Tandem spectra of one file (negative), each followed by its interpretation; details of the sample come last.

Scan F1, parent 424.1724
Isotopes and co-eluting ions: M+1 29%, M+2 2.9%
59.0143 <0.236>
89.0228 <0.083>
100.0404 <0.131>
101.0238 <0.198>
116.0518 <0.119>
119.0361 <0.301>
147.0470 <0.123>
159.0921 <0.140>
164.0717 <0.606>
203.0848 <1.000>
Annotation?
Best ion formula, uncertain: C19H26N3O8-. Observed at 4.1 min.
Peak assignments: m/z 59.0143 C2H3O2-; m/z 100.0404 C4H6NO2-; m/z 101.0238 C4H5O3-; m/z 116.0518 C8H6N-; m/z 119.0361 C4H7O4-; m/z 159.0921 C10H11N2-; m/z 164.0717 C9H10NO2-; m/z 203.0848 C16H11-

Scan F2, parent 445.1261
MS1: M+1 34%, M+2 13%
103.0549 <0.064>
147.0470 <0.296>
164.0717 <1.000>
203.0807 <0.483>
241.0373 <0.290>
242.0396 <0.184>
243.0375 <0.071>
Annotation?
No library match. Candidate ion formulas, none certain: C22H25N2O4S2- (100% of fragment height). Observed at 4.2 min.

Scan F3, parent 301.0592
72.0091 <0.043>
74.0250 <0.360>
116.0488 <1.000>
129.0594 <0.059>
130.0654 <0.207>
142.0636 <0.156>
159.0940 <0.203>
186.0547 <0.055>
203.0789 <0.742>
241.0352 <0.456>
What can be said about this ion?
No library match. Candidate ion formulas, none certain: C10H13ClF3N2O3- (100% of fragment height). Fragments with one fitting formula: 74.0250 C2H4NO2-. Possible markers: 74.0250 (glycinate). Observed at 4.2 min.

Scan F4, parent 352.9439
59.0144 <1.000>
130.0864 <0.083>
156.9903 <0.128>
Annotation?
Likely salt cluster ion: C6H12O10PK2-. Observed at 4.2 min.

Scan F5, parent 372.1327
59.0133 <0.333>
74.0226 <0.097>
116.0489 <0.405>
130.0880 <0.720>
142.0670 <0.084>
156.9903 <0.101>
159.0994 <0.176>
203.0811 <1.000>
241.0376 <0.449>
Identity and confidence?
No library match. No formula scored well. Fragments with one fitting formula: 142.0670 C10H8N-, 59.0133 C2H3O2-. Observed at 4.2 min.

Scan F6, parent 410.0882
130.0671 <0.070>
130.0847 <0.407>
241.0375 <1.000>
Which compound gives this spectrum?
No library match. No formula scored well. Fragments with one fitting formula: 130.0671 C9H8N-. Observed at 4.2 min.

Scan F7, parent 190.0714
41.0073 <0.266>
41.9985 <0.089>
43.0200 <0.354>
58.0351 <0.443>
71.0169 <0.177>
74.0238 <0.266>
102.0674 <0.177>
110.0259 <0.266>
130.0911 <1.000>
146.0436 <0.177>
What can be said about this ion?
C7H12NO5-; most likely C7H13NO5 as [M-H]-. No structure assigned. Much of the strong signal is not assigned to this ion. Observed at 4.2 min.

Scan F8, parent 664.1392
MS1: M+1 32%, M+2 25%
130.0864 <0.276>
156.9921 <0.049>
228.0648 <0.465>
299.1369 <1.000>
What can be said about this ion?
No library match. Candidate ion formulas, none certain: C36H27NO10P- (100% of fragment height). Observed at 4.2 min.

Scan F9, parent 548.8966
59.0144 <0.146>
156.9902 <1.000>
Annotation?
Likely salt cluster ion: C6H8O14F6P2Na3-. Observed at 4.2 min.

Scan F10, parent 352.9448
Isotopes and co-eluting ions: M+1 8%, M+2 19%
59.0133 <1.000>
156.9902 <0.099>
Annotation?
Likely salt cluster ion: C6H12O10PK2-. Observed at 4.3 min.

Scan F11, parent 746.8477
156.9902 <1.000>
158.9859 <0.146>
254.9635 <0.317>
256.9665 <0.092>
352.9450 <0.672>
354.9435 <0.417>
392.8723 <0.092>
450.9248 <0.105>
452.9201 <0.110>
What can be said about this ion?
Likely salt cluster ion: C11H16O22PNa6K2-. Observed at 4.3 min.

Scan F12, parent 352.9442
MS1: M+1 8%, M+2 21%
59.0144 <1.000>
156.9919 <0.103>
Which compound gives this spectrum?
Likely salt cluster ion: C6H12O10PK2-. Observed at 4.3 min.

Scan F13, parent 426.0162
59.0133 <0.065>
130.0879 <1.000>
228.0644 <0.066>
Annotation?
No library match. Candidate ion formulas, none certain: C13H16NO11S2- (89% of fragment height). Fragments with one fitting formula: 59.0133 C2H3O2-. Observed at 4.3 min.

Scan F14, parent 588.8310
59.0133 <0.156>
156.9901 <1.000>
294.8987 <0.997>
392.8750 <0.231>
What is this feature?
Likely salt cluster ion: C8H7O14ClF3Na4K2-. Observed at 4.3 min.

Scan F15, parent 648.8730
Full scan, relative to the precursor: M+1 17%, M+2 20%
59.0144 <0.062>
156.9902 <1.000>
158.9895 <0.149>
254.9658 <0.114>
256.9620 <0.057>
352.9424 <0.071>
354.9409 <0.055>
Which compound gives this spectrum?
Likely salt cluster ion: C11H13O18Na6K2-. Observed at 4.3 min.

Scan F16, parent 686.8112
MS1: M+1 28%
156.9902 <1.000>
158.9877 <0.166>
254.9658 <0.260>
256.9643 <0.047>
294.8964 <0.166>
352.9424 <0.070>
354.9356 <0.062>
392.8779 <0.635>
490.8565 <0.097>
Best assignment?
Reads as inorganic or metal-containing ion. Observed at 4.3 min.

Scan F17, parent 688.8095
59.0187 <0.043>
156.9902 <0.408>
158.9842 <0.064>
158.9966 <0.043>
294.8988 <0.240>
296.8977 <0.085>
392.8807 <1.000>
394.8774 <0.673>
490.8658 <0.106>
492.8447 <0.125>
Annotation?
Reads as inorganic or metal-containing ion. Observed at 4.3 min.

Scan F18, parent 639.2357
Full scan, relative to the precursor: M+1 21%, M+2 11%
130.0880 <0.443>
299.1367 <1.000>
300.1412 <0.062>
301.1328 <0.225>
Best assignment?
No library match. Candidate ion formulas, none certain: C24H39N4O16- (94% of fragment height). Observed at 4.4 min.

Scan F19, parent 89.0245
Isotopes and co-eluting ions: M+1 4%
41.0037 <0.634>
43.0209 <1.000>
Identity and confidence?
Composition C3H5O3-; not identified further. A better scan would help confirm this. Observed at 4.4 min.

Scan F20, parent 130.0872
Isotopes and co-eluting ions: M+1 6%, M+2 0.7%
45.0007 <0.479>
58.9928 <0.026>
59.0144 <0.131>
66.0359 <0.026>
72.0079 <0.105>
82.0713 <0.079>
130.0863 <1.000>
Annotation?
Composition C6H12NO2-; not identified further. Observed at 4.4 min.

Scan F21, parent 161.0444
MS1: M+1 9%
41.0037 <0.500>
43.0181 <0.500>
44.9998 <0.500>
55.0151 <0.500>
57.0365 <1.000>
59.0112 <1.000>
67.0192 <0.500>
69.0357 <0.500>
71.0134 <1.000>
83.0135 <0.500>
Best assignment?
C6H9O5-; most likely C6H10O5 as [M-H]-. No structure assigned. Observed at 4.4 min.
Chance of each structure for C6H10O5 [M-H]-: 1,5-Anhydro-fructose, O=C1COC(CO)C(O)C1O 0.05; 3,6-anhydro-galactose, OC1OC2COC(C1O)C2O 0.04; 1-(hydroxymethyl)-2,7-dioxabicyclo[2.2.1]heptane-5,6-diol, OCC12OCC(O1)C(O)C2O 0.04; none of these 0.87
Peak assignments: m/z 41.0037 C2HO- loss of C4H8O4; m/z 43.0181 C2H3O- loss of C4H6O4; m/z 67.0192 C4H3O- loss of C2H6O4; m/z 69.0357 C4H5O- loss of C2H4O4; m/z 71.0134 C3H3O2- loss of C3H6O3; m/z 83.0135 C4H3O2- loss of C2H6O3

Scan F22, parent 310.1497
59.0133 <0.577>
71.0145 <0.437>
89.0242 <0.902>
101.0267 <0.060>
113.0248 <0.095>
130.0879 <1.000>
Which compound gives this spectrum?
Best ion formula, uncertain: C12H24NO8-. Observed at 4.4 min.
Peak assignments: m/z 59.0133 C2H3O2-; m/z 71.0145 C3H3O2-; m/z 89.0242 C3H5O3-; m/z 113.0248 C5H5O3- loss of C7H19NO5; m/z 130.0879 C6H12NO2- loss of C6H12O6

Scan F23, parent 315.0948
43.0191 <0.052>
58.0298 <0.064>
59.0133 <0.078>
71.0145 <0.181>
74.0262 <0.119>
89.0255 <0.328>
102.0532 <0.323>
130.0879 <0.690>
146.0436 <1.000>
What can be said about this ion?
Composition C10H19O11-; not identified further. Another ion of the same compound would help confirm this. Observed at 4.4 min.

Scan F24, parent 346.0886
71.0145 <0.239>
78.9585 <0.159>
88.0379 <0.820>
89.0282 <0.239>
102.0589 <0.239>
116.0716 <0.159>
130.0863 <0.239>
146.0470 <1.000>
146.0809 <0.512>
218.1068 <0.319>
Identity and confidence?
Best ion formula, uncertain: C11H21ClNO9-. Another ion of the same compound would help confirm this. Observed at 4.4 min.
Peak assignments: m/z 71.0145 C3H3O2-; m/z 78.9585 CClO2-; m/z 116.0716 C5H10NO2-; m/z 130.0863 C6H12NO2-; m/z 146.0470 C5H8NO4-; m/z 146.0809 C6H12NO3-

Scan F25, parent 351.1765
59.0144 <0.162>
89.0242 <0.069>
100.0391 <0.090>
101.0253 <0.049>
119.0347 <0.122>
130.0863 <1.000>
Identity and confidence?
Best ion formula, uncertain: C14H27N2O8-. Observed at 4.4 min.
Peak assignments: m/z 59.0144 C2H3O2-; m/z 89.0242 C3H5O3-; m/z 100.0391 C4H6NO2-; m/z 101.0253 C4H5O3-; m/z 119.0347 C4H7O4-; m/z 130.0863 C6H12NO2-

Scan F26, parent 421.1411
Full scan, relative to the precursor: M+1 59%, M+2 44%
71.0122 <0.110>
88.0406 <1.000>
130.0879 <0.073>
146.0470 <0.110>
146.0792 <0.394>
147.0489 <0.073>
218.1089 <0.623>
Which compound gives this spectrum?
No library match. No formula scored well. Fragments with one fitting formula: 88.0406 C3H6NO2-. Observed at 4.4 min.

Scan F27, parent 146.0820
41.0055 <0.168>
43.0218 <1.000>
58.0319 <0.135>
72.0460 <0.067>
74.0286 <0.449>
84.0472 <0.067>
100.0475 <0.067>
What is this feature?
Best ion formula, uncertain: C6H12NO3-. Much of the strong signal is not assigned to this ion. The spectrum may be mixed. Observed at 4.4 min.

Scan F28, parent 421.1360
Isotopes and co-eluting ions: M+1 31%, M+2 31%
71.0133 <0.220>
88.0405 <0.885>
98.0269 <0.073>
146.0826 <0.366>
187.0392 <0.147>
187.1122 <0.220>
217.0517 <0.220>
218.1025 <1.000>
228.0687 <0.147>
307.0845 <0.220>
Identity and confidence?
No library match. Candidate ion formulas, none certain: C18H21N4O8- (93% of fragment height). Fragments with one fitting formula: 146.0826 C6H12NO3-, 88.0405 C3H6NO2-, 71.0133 C3H3O2-. Observed at 4.4 min.

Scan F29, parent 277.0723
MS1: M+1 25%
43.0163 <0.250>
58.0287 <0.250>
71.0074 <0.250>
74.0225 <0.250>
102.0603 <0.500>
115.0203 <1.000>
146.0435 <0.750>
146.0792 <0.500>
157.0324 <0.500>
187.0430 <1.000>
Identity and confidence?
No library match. No formula scored well. Losses from the precursor: C6H10O5 to 115.0203. Fragments with one fitting formula: 58.0287 C2H4NO-. Observed at 4.5 min.

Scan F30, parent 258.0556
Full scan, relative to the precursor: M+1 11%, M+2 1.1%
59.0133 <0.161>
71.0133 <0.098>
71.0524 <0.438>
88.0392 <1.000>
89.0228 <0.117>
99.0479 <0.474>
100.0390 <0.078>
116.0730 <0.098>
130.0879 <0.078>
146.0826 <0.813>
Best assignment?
Best ion formula, uncertain: C8H15ClNO6-. What was isolated is the M+2 isotope of that ion. Observed at 4.5 min.

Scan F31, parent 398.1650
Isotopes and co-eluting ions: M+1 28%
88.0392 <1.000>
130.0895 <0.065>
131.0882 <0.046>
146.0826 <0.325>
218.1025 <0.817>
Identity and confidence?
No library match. No formula scored well. Losses from the precursor: C6H12O6 to 218.1025. Fragments with one fitting formula: 146.0826 C6H12NO3-, 88.0392 C3H6NO2-. Observed at 4.5 min.

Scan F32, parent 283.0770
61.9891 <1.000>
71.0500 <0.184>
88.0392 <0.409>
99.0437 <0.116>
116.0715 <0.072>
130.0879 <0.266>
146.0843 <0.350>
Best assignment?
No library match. Candidate ion formulas, none certain: C12H15N2O4S- (94% of fragment height). Fragments with one fitting formula: 116.0715 C5H10NO2-, 88.0392 C3H6NO2-. The spectrum may be mixed. Observed at 4.5 min.

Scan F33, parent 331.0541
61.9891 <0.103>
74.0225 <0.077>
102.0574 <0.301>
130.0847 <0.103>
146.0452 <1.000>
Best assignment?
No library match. Candidate ion formulas, none certain: C11H15N4O4S2- (95% of fragment height). Fragments with one fitting formula: 102.0574 C4H8NO2-. Observed at 4.5 min.

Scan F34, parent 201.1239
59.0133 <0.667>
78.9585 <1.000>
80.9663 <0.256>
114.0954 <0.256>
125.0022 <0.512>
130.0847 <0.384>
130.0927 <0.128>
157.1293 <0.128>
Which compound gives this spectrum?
Best ion formula, uncertain: C9H17N2O3-. Much of the strong signal is not assigned to this ion. Observed at 4.5 min.

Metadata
Organism: Homo sapiens
MS platform: ABI Sciex 6600 TripleTOF
Material: Cultured cells
Genotype: wild type
Strain: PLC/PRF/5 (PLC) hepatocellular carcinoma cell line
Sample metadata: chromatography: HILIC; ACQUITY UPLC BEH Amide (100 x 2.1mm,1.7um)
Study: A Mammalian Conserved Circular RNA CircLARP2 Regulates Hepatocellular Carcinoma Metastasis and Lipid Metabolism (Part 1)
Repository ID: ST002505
